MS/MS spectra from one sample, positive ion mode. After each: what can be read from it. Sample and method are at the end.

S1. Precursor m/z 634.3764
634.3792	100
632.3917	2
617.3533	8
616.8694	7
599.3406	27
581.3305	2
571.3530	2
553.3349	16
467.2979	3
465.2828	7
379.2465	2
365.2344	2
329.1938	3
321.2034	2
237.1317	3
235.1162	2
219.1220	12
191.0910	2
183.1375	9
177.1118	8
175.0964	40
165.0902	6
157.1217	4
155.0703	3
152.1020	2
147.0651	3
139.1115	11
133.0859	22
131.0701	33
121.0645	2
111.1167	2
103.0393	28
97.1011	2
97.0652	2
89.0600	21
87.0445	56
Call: Low-mass fragments fit 103.0393 C4H7O3+, 89.0600 C4H9O2+, 87.0445 C4H7O2+. It comes off at 5.5 min.

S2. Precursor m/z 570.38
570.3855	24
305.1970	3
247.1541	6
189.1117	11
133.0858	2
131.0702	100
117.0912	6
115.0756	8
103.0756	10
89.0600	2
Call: Unassigned. It comes off at 5.5 min.

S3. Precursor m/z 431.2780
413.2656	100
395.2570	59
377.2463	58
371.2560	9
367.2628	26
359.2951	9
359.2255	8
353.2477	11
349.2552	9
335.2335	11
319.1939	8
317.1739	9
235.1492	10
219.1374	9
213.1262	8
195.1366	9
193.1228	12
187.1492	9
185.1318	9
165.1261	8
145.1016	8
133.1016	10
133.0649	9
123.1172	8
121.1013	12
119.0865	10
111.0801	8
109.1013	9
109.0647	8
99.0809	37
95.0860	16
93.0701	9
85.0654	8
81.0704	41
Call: Low-mass fragments fit 133.1016 C10H13+, 123.1172 C9H15+, 121.1013 C9H13+, 119.0865 C9H11+, 109.1013 C8H13+, 95.0860 C7H11+, 93.0701 C7H9+, 81.0704 C6H9+. It comes off at 5.5 min.

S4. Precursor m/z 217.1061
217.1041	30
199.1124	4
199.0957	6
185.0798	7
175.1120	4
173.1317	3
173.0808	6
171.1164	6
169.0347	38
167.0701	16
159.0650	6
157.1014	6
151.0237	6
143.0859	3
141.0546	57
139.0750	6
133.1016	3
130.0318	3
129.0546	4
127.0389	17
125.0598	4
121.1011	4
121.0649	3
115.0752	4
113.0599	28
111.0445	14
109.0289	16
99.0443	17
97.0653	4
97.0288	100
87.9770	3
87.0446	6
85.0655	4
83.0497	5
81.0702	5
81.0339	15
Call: Low-mass fragments fit 157.1014 C12H13+, 87.0446 C4H7O2+. It comes off at 5.5 min.

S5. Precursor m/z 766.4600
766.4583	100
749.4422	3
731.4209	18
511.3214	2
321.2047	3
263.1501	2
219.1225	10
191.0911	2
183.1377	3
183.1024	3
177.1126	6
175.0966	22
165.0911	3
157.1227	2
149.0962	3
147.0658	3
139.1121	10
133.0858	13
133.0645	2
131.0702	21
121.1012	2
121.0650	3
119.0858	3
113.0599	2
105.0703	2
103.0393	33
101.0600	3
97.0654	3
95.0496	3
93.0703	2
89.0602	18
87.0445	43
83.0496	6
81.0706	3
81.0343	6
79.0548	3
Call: Low-mass fragments fit 119.0858 C9H11+, 103.0393 C4H7O3+, 97.0654 C6H9O+, 89.0602 C4H9O2+, 87.0445 C4H7O2+, 81.0706 C6H9+, 81.0343 C5H5O+, 79.0548 C6H7+. It comes off at 5.5 min.

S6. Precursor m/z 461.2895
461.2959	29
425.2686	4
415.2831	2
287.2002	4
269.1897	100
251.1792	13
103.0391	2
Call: Unknown. It comes off at 5.5 min.

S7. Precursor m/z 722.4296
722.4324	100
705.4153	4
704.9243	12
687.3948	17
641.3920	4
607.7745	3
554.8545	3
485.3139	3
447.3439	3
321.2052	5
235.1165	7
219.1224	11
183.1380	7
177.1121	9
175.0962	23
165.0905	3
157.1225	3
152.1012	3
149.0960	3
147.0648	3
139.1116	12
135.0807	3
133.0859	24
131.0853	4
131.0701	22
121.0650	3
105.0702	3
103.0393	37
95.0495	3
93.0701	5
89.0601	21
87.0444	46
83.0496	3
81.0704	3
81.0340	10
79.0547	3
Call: Low-mass fragments fit 131.0853 C10H11+, 105.0702 C8H9+, 103.0393 C4H7O3+, 93.0701 C7H9+, 89.0601 C4H9O2+, 87.0444 C4H7O2+, 81.0704 C6H9+, 79.0547 C6H7+. It comes off at 5.5 min.

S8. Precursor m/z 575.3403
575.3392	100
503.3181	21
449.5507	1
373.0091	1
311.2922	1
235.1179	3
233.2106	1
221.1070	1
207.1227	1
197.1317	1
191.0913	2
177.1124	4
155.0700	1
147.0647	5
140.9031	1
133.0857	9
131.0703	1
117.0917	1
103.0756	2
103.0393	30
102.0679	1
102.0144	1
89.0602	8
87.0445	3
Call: Low-mass fragments fit 103.0393 C4H7O3+, 89.0602 C4H9O2+, 87.0445 C4H7O2+. It comes off at 5.5 min.

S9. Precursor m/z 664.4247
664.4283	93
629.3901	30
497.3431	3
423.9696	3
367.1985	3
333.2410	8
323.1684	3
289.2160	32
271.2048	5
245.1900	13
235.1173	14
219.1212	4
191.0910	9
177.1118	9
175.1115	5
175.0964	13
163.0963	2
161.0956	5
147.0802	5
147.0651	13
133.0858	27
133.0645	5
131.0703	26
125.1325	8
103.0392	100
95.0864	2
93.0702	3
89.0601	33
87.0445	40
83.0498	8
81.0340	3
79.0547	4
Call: Low-mass fragments fit 125.1325 C9H17+, 103.0392 C4H7O3+, 89.0601 C4H9O2+, 87.0445 C4H7O2+, 83.0498 C5H7O+. It comes off at 5.5 min.

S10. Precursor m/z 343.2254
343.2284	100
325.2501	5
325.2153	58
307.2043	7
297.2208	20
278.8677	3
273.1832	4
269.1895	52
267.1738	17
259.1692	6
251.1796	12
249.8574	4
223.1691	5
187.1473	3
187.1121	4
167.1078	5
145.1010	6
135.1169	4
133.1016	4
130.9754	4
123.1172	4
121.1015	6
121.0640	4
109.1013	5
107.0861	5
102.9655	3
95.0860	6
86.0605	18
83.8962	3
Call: Low-mass fragments fit 167.1078 C10H15O2+, 145.1010 C11H13+, 135.1169 C10H15+, 121.1015 C9H13+, 109.1013 C8H13+, 107.0861 C8H11+, 95.0860 C7H11+, 86.0605 C4H8NO+. It comes off at 5.5 min.

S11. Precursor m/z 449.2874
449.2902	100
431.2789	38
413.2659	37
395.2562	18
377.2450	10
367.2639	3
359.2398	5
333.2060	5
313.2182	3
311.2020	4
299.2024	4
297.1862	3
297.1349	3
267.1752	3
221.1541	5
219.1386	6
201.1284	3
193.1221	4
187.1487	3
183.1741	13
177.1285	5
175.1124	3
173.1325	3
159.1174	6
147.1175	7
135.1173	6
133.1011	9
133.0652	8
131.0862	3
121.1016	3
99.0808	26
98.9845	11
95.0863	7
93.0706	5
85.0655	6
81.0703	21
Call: Low-mass fragments fit 159.1174 C12H15+, 147.1175 C11H15+, 135.1173 C10H15+, 133.1011 C10H13+, 95.0863 C7H11+, 93.0706 C7H9+, 85.0655 C5H9O+, 81.0703 C6H9+. It comes off at 5.6 min.

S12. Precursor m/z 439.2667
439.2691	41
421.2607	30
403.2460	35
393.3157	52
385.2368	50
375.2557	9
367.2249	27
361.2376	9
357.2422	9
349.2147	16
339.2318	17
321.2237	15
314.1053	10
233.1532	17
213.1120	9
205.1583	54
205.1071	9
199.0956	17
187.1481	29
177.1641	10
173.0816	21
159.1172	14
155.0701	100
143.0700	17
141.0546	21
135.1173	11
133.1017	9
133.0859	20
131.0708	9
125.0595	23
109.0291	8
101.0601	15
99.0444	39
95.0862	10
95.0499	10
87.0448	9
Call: Low-mass fragments fit 159.1172 C12H15+, 135.1173 C10H15+, 133.1017 C10H13+, 131.0708 C6H11O3+, 109.0291 C6H5O2+, 95.0862 C7H11+, 95.0499 C6H7O+, 87.0448 C4H7O2+. It comes off at 5.6 min.

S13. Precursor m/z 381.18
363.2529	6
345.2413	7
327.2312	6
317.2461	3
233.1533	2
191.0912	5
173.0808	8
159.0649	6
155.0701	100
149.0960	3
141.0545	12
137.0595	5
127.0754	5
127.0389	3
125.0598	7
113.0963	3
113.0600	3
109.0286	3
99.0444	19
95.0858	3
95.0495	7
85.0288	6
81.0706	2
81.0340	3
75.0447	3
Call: Low-mass fragments fit 85.0288 C4H5O2+. It comes off at 5.6 min.

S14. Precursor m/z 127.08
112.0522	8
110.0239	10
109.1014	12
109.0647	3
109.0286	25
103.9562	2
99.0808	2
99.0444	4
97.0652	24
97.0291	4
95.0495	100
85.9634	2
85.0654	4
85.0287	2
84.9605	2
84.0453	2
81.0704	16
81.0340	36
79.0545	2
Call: Unknown. It comes off at 5.6 min.

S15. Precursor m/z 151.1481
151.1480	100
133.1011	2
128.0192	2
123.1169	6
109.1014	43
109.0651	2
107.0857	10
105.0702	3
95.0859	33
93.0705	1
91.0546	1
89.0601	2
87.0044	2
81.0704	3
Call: Low-mass fragments fit 123.1169 C9H15+, 109.1014 C8H13+, 107.0857 C8H11+, 95.0859 C7H11+, 81.0704 C6H9+. It comes off at 5.6 min.

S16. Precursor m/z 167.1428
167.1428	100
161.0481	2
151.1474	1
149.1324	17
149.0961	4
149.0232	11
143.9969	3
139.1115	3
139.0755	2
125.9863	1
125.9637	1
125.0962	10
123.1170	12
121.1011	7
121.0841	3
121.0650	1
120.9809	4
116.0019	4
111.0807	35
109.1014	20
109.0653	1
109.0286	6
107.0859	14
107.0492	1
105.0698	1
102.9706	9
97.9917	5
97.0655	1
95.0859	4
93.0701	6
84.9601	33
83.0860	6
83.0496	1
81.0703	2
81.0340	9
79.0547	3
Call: Low-mass fragments fit 149.1324 C11H17+, 123.1170 C9H15+, 121.1011 C9H13+, 109.1014 C8H13+, 107.0859 C8H11+, 93.0701 C7H9+, 83.0860 C6H11+, 81.0340 C5H5O+. It comes off at 5.6 min.

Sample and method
Organism or sample type: Homo sapiens
Instrument: Q Exactive
Run details: material: feces; method: Q Exactive
Dataset: AMG SeedGrant
Tags: fecal, American gut, uk gut
Accession: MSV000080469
